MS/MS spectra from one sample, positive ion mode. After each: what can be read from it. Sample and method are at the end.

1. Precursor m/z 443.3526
83.084 13 C6H11+
85.027 7
109.100 13 C8H13+
123.117 8
137.130 7
149.124 9
157.101 6 C12H13+
165.090 100 C10H13O2+
166.094 15
179.065 7
205.124 17
219.136 14 C14H19O2+
230.136 8
281.154 7
317.253 8
337.320 16
351.359 9
384.333 7
423.341 7
427.360 9
440.349 20
441.352 14
Assignment: Ion formula probably C29H47O3+. Class: Prenol lipids. Retention 495 s.
Chance of each structure: 13'-carboxy-alpha-tocopherol, Cc1c(C)c2c(c(C)c1O)CCC(C)(CCCC(C)CCCC(C)CCCC(C)C(=O)O)O2 as [M+H-H2O]+: 0.19; CC(C)=CCCC(C)=CCCC(C)=CCCC(C)(O)CCc1c(C)c(O)c(C)c(C)c1O as [M+H]+: 0.05; none of these: 0.76

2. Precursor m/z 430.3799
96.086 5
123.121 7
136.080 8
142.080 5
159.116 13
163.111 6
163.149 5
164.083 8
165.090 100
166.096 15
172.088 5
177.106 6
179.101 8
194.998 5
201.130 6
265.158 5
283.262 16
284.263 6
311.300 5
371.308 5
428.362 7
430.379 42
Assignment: Low-mass fragments fit 163.111 C11H15O+, 159.116 C12H15+. Retention 497 s.

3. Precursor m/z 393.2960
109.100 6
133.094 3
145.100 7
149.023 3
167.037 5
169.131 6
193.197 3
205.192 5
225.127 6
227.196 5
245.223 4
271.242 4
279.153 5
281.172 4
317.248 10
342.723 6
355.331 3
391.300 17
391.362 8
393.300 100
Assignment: Ion formula probably C24H41O4+. A better scan would help confirm this. Retention 500 s.

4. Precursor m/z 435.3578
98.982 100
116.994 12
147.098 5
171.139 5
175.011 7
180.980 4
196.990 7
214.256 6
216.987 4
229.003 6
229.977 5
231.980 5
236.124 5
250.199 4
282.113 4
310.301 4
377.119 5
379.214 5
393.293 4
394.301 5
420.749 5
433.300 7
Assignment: Ion formula probably C24H52O4P+. Much of the strong signal is not assigned to this ion. Retention 500 s.

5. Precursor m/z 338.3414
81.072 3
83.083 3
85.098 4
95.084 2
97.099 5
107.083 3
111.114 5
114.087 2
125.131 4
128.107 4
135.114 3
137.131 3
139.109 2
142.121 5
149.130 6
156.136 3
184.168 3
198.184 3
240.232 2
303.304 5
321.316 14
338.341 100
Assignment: The ion is C22H44NO+. A better scan would help confirm this. Retention 501 s.

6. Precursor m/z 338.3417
83.085 6 C6H11+
85.097 3
95.084 3
97.101 9 C7H13+
100.075 4 C5H10NO+
111.080 3 C7H11O+
111.114 2
114.091 5 C6H12NO+
121.102 5
123.116 4 C9H15+
125.095 5 C8H13O+
135.115 3
139.144 2
149.131 2 C11H17+
153.130 2
198.185 2
212.201 2 C13H26NO+
226.211 2
303.305 5
321.315 15 C22H41O+ (NH3 lost)
322.318 5
338.342 100 C22H44NO+ (precursor)
Assignment: Ion C22H44NO+, likely [M+H]+ of C22H43NO; structure open. Retention 502 s.

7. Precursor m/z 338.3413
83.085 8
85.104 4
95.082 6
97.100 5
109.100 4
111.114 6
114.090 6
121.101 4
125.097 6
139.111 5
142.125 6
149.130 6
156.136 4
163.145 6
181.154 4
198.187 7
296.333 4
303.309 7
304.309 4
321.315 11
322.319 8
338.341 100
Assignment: Likely the lipid FA 22:1 amide (C22H43NO, [M+H]+). Retention 503 s.

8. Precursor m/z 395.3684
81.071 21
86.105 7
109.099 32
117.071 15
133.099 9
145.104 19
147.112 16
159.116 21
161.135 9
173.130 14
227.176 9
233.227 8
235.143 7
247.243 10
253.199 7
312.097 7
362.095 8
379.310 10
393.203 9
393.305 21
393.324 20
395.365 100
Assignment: Ion formula probably C29H47+. A better scan would help confirm this. Retention 505 s.

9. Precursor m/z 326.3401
79.050 3
81.068 4
83.084 8 C6H11+
157.102 4
160.114 5
164.145 3
187.152 9
233.056 3
234.851 3
261.975 4
268.212 4
269.302 3
284.250 4
284.294 100 C18H38NO+ (C3H6 lost)
285.252 3
285.299 18
286.298 3
309.203 3
324.307 4
326.340 79 C21H44NO+ (precursor)
Assignment: Ion formula probably C21H44NO+. Retention 506 s.

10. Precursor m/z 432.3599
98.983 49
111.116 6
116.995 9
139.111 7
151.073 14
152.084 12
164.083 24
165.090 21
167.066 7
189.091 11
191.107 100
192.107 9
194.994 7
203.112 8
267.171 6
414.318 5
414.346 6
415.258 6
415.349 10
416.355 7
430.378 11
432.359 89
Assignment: Low-mass fragments fit 139.111 C9H15O+, 111.116 C8H15+. Retention 507 s.

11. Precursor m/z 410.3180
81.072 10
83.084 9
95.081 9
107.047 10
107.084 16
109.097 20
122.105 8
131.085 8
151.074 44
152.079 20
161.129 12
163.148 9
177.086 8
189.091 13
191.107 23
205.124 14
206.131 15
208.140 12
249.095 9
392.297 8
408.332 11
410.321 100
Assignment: Low-mass fragments fit 163.148 C12H19+, 131.085 C10H11+, 83.084 C6H11+. Retention 507 s.

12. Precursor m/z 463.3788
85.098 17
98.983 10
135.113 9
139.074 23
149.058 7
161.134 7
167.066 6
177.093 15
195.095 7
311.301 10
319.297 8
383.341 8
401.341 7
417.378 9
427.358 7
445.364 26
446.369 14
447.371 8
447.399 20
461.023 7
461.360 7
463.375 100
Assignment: Ion formula probably C29H51O4+. Retention 510 s.

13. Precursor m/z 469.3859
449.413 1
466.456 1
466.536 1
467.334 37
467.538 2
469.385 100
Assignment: Ion formula probably C26H54NaO5+. Another ion of the same compound would help confirm this. Retention 512 s.

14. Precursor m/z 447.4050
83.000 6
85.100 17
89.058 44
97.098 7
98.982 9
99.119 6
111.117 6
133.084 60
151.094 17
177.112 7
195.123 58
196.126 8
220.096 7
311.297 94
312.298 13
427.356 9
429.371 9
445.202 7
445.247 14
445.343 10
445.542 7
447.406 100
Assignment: Low-mass fragments fit 111.117 C8H15+, 85.100 C6H13+. Retention 512 s.

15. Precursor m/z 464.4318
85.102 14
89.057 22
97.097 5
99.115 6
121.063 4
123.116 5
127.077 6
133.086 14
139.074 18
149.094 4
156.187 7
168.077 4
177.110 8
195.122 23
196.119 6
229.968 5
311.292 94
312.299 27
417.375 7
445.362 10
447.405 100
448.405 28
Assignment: Ion formula probably C26H58NO5+. Another ion of the same compound would help confirm this. Retention 512 s.

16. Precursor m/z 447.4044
85.100 7 C6H13+
89.058 51
97.102 11
114.129 5
133.086 63
169.194 5 C12H25+
171.149 6
177.108 6
181.088 5
193.082 7
195.121 66 C8H19O5+
196.120 5
217.124 5
311.293 84
312.297 26
313.303 16
341.337 6 C22H45O2+
427.358 15
428.360 8
445.240 18
445.314 6
447.405 100 C26H55O5+ (precursor)
Assignment: Ion C26H55O5+, likely [M+H]+ of C26H54O5; structure open. A better scan would help confirm this. Retention 513 s.
Chance of each structure for C26H54O5 [M+H]+: 2-[2-[2-(2-octadecoxyethoxy)ethoxy]ethoxy]ethanol, CCCCCCCCCCCCCCCCCCOCCOCCOCCOCCO: 0.28; 1-[2-[2-[2-(2-hexoxyethoxy)ethoxy]ethoxy]ethoxy]dodecane, CCCCCCCCCCCCOCCOCCOCCOCCOCCCCCC: 0.05; 1-[2-[2-[2-(2-octoxyethoxy)ethoxy]ethoxy]ethoxy]decane, CCCCCCCCCCOCCOCCOCCOCCOCCCCCCCC: 0.04; 1-[2-[2-[2-(2-pentoxyethoxy)ethoxy]ethoxy]ethoxy]tridecane, CCCCCCCCCCCCCOCCOCCOCCOCCOCCCCC: 0.03; 2-[2-[2-[2-(2-heptylundecoxy)ethoxy]ethoxy]ethoxy]ethanol, CCCCCCCCCC(CCCCCCC)COCCOCCOCCOCCO: 0.03; none of these: 0.57

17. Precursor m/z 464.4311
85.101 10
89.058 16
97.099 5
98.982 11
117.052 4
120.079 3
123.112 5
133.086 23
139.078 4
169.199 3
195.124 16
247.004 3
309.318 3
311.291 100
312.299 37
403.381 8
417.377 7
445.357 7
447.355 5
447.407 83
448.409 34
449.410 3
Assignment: Ion formula probably C26H58NO5+. Another ion of the same compound would help confirm this. Retention 513 s.

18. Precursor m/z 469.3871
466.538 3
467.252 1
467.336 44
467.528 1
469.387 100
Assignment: Ion formula probably C26H54NaO5+. Another ion of the same compound would help confirm this. Retention 514 s.

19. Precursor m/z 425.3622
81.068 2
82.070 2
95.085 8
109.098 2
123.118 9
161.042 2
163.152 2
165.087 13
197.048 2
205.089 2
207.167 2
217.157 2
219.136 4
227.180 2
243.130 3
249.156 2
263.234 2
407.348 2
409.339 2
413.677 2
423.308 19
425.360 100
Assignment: Ion formula probably C26H49O4+. A better scan would help confirm this. Retention 516 s.

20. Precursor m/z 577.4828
81.068 42 C6H9+
95.084 24 C7H11+
109.101 16 C8H13+
111.116 9 C8H15+
119.082 9
123.118 19
133.100 14 C10H13+
165.126 10 C11H17O+
173.156 10
185.145 18
212.177 11
243.173 24 C17H23O+
243.206 9
263.238 12
279.229 100 C18H31O2+
280.235 13
281.248 18
392.362 9
559.471 13 C36H63O4+ (H2O lost)
560.475 11 C36H64O4+•
575.393 9
575.452 15
Assignment: Ion formula probably C36H65O5+. Retention 516 s.

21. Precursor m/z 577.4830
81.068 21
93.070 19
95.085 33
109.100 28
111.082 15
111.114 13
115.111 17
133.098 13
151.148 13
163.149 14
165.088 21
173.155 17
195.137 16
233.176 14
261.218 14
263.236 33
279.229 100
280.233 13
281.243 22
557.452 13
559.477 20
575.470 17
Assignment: Ion formula probably C36H65O5+. Retention 516 s.

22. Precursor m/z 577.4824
81.070 16 C6H9+
95.085 33 C7H11+
97.100 38 C7H13+
107.085 17 C8H11+
109.099 32
119.083 16
121.102 16 C9H13+
123.116 20 C9H15+
133.101 17 C10H13+
137.131 29 C10H17+
149.128 15
151.112 15 C10H15O+
179.143 14 C12H19O+
209.157 12
261.223 13
263.235 24 C18H31O+
264.243 24
279.231 100 C18H31O2+
280.232 16
281.243 19
557.457 16
559.470 19 C36H63O4+ (H2O lost)
Assignment: Ion formula probably C36H65O5+. Retention 517 s.

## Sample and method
Species: Homo sapiens
Instrument: maXis impact HD
Extract: 90% ethanol-water
Material: stool (fecal swab)
Method: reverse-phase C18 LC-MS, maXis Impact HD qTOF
Study: American Gut Phase 1 - Metabolomics
Tags: human, stool, fecal, metabolome
